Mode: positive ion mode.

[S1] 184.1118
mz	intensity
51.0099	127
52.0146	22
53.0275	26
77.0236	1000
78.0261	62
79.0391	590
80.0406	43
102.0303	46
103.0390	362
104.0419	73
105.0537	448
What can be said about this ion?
Composition C13H14N+; not identified further. A better scan would help confirm this. Some main peaks are unassigned, so the spectrum may be mixed. Retention 0.9 min.

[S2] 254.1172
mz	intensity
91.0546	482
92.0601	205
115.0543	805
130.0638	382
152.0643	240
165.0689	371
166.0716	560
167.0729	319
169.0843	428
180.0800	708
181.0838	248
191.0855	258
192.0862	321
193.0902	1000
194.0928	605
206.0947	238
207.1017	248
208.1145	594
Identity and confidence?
Best ion formula, uncertain: C16H16NO2+. A better scan would help confirm this. Retention 0.9 min.

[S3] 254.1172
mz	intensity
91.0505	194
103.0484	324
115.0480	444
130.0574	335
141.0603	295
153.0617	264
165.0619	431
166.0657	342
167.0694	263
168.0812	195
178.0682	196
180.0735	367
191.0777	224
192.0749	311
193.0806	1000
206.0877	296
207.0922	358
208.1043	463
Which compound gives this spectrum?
Composition C16H16NO2+; not identified further. A better scan would help confirm this. Some main peaks are unassigned, so the spectrum may be mixed. Retention 0.9 min.

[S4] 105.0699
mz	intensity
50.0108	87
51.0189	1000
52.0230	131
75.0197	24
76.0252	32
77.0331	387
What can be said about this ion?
Best ion formula, uncertain: C8H9+. A better scan would help confirm this. Some main peaks are unassigned, so the spectrum may be mixed. Retention 0.9 min.

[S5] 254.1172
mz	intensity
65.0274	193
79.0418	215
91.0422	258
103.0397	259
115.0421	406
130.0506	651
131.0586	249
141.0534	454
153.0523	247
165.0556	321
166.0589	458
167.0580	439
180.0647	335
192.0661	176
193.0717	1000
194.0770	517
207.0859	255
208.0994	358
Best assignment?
Composition C16H16NO2+; not identified further. A better scan would help confirm this. Some main peaks are unassigned, so the spectrum may be mixed. Retention 0.9 min.

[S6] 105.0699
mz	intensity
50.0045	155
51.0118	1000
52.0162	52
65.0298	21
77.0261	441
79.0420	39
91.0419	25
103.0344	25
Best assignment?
Best ion formula, uncertain: C8H9+. Some main peaks are unassigned, so the spectrum may be mixed. Retention 0.9 min.

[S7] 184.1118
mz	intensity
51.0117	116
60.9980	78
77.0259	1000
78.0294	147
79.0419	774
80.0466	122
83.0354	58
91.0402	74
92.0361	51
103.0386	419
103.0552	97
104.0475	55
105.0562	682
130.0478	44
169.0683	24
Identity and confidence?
Ion C13H14N+, likely [M]+ of C13H14N; structure open. A better scan would help confirm this. Retention 0.9 min.
Peaks:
- 103.0552 = C8H7+ (C5H7N lost)
Candidates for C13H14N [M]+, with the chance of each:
- 1-[(3-methylphenyl)methyl]pyridin-1-ium, Cc1cccc(C[n+]2ccccc2)c1 (14%)
- 1-[(2-methylphenyl)methyl]pyridin-1-ium, Cc1ccccc1C[n+]1ccccc1 (6%)
- not listed (80%)

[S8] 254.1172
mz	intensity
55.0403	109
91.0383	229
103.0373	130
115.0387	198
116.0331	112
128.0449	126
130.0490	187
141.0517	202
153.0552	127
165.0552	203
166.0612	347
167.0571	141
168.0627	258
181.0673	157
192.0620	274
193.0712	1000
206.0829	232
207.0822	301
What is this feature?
Composition C16H16NO2+; not identified further. A better scan would help confirm this. Some main peaks are unassigned, so the spectrum may be mixed. Retention 1.0 min.

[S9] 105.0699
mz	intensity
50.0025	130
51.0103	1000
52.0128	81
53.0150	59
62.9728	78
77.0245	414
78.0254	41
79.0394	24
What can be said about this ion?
Best ion formula, uncertain: C8H9+. Some main peaks are unassigned, so the spectrum may be mixed. Retention 1.0 min.

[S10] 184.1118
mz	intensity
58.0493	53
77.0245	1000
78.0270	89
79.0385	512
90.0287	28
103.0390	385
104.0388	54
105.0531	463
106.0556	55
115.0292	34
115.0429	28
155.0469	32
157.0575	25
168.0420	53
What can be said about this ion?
Composition C13H14N+; not identified further. A better scan would help confirm this. Some main peaks are unassigned, so the spectrum may be mixed. Retention 1.0 min.

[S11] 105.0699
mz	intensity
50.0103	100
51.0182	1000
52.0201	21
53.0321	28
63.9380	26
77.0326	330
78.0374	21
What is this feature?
Best ion formula, uncertain: C8H9+. A better scan would help confirm this. Some main peaks are unassigned, so the spectrum may be mixed. Retention 1.0 min.

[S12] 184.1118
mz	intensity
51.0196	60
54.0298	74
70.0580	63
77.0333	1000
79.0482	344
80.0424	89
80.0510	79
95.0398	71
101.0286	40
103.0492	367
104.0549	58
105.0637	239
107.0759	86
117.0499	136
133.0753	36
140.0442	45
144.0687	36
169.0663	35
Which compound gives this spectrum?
Composition C13H14N+; not identified further. A better scan would help confirm this. Some main peaks are unassigned, so the spectrum may be mixed. Retention 1.0 min.

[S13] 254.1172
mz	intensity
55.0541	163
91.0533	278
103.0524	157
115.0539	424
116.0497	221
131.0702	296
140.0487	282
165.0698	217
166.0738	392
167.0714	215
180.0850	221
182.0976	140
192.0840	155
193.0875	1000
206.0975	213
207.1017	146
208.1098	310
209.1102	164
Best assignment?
Ion C16H16NO2+, likely [M+H]+ of C16H15NO2; structure open. Retention 1.0 min.
Peaks:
- 55.0541 = C4H7+ (C12H9NO2 lost)
- 91.0533 = C7H7+ (C9H9NO2 lost)
- 115.0539 = C9H7+ (C7H9NO2 lost)
- 116.0497 = C8H6N+ (C8H10O2 lost)
- 140.0487 = C10H6N+ (C6H10O2 lost)
- 165.0698 = C13H9+ (C3H7NO2 lost)
- 182.0976 = C13H12N+ (C3H4O2 lost)
- 206.0975 = C15H12N+ (CH4O2 lost)
- 208.1098 = C15H14N+ (CH2O2 lost)

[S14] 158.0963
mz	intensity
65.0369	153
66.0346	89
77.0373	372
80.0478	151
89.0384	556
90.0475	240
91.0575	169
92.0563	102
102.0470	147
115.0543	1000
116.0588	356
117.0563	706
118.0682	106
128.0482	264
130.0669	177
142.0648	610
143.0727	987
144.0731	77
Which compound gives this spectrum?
Ion C11H12N+, likely [M+H]+ of C11H11N; structure open. Retention 1.1 min.
Peaks:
- 66.0346 = C4H4N+ (C7H8 lost)
- 77.0373 = C6H5+ (C5H7N lost)
- 89.0384 = C7H5+ (C4H7N lost)
- 115.0543 = C9H7+ (C2H5N lost)
- 128.0482 = C9H6N+ (C2H6 lost)
- 142.0648 = C10H8N+ (CH4 lost)

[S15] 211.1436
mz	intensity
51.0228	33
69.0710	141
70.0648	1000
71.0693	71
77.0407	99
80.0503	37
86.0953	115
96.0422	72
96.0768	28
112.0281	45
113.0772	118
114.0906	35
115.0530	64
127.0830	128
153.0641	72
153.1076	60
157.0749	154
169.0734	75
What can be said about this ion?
Ion C11H19N2O2+, likely [M+H]+ of C11H18N2O2; structure open. Likely class: Carboxylic acids and derivatives. Retention 1.1 min.
Peaks:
- 69.0710 = C5H9+ (C6H10N2O2 lost)
- 70.0648 = C4H8N+ (C7H11NO2 lost)
- 86.0953 = C5H12N+ (C6H7NO2 lost)
- 115.0530 = C9H7+ (C2H12N2O2 lost)
Candidates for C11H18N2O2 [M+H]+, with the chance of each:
- Cyclo(proline-leucine), CC(C)CC1NC(=O)C2CCCN2C1=O (20%)
- not listed (80%)

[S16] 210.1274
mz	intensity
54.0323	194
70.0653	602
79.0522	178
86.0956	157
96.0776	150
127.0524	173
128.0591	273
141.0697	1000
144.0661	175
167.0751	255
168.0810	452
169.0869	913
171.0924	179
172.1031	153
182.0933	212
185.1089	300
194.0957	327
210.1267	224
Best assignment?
[M+H]+ of C15H15N; best candidate, uncertain: Centanafadine, c1ccc2cc(C34CNCC3C4)ccc2c1. Retention 1.2 min.
Peaks:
- 54.0323 = C3H4N+ (C12H12 lost)
- 70.0653 = C4H8N+ (C11H8 lost)
- 141.0697 = C11H9+ (C4H7N lost)
- 168.0810 = C12H10N+ (C3H6 lost)
- 194.0957 = C14H12N+ (CH4 lost)
- 210.1267 = C15H16N+ (precursor)
Candidates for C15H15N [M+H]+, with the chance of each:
- Centanafadine, c1ccc2cc(C34CNCC3C4)ccc2c1 (61%)
- not listed (39%)

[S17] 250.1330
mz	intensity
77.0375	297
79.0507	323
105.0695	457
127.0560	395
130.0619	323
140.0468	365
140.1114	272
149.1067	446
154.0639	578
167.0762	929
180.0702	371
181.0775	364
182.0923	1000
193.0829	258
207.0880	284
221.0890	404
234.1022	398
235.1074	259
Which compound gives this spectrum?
Not annotated. Retention 1.2 min.

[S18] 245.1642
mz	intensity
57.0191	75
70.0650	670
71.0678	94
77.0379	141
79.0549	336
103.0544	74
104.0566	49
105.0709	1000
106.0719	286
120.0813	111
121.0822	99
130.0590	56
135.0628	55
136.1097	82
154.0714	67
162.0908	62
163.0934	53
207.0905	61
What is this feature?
Ion C15H21N2O+, likely [M+H]+ of C15H20N2O; structure open. Retention 1.3 min.
Peaks:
- 70.0650 = C4H8N+ (C11H13NO lost)
- 77.0379 = C6H5+ (C9H16N2O lost)
- 79.0549 = C6H7+ (C9H14N2O lost)
- 103.0544 = C8H7+ (C7H14N2O lost)
- 105.0709 = C8H9+ (C7H12N2O lost)
- 120.0813 = C8H10N+ (C7H11NO lost)
- 162.0908 = C10H12NO+ (C5H9N lost)

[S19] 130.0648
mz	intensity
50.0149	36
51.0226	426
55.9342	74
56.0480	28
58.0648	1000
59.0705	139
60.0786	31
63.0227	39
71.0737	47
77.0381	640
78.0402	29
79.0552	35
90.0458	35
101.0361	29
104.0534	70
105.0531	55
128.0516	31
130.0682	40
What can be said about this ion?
Composition C9H8N+; not identified further. A better scan would help confirm this. Retention 1.3 min.

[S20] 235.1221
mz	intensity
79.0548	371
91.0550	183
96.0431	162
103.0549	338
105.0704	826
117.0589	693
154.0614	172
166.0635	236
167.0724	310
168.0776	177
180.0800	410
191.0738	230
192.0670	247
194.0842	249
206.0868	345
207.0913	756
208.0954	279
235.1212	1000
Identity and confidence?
Best ion formula, uncertain: C16H15N2+. Retention 1.4 min.
Peaks:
- 79.0548 = C6H7+ (C10H8N2 lost)
- 91.0550 = C7H7+ (C9H8N2 lost)
- 103.0549 = C8H7+ (C8H8N2 lost)
- 105.0704 = C8H9+ (C8H6N2 lost)
- 166.0635 = C12H8N+ (C4H7N lost)
- 180.0800 = C13H10N+ (C3H5N lost)
- 207.0913 = C14H11N2+ (C2H4 lost)
- 235.1212 = C16H15N2+ (precursor)

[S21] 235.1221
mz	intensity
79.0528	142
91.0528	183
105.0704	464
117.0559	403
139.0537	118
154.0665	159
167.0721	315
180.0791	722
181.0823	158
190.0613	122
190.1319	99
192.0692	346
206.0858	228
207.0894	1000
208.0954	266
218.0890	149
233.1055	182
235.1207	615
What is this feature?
Best ion formula, uncertain: C16H15N2+. Retention 1.4 min.
Peaks:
- 79.0528 = C6H7+ (C10H8N2 lost)
- 91.0528 = C7H7+ (C9H8N2 lost)
- 105.0704 = C8H9+ (C8H6N2 lost)
- 139.0537 = C11H7+ (C5H8N2 lost)
- 180.0791 = C13H10N+ (C3H5N lost)
- 235.1207 = C16H15N2+ (precursor)

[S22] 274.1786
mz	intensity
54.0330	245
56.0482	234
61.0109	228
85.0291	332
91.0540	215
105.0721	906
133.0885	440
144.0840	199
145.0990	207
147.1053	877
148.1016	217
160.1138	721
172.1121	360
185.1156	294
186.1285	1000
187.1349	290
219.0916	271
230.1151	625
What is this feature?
Best ion formula, uncertain: C17H24NO2+. Retention 1.4 min.
Peaks:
- 54.0330 = C3H4N+
- 56.0482 = C3H6N+
- 85.0291 = C4H5O2+ (C13H19N lost)
- 91.0540 = C7H7+ (C10H17NO2 lost)
- 172.1121 = C12H14N+ (C5H10O2 lost)
- 186.1285 = C13H16N+ (C4H8O2 lost)
- 230.1151 = C14H16NO2+ (C3H8 lost)

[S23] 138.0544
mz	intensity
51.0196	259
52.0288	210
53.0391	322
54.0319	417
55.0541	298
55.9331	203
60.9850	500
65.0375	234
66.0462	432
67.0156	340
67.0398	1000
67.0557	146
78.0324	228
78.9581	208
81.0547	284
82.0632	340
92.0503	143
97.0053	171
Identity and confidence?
Composition C7H8NO2+; not identified further. Some main peaks are unassigned, so the spectrum may be mixed. Retention 1.5 min.

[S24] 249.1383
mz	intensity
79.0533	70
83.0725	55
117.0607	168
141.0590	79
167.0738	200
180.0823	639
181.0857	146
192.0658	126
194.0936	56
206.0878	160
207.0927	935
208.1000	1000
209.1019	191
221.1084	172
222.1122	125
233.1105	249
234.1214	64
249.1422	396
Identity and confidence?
Mass differences fit C2H4 to 221.1084, C3H6 to 207.0927. Retention 1.5 min.

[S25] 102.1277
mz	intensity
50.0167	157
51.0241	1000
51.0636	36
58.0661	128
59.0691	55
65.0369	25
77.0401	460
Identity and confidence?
Composition C6H16N+; not identified further. A better scan would help confirm this. Retention 1.5 min.

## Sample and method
Study organism: Marine sponges, algae and tunicates
Study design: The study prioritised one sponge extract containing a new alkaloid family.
Preparation in this study: Ethanol extracts partitioned with n-BuOH, analysed by UPLC-QTOF-MS/MS (Agilent 6545); pure compounds run as authentic standards.
Method: UPLC-QTOF MS/MS, Agilent 6545
Material: marine sponge n-BuOH extract
Extract: n-BuOH partition of EtOH extract
Project: Marine Specimens Lab
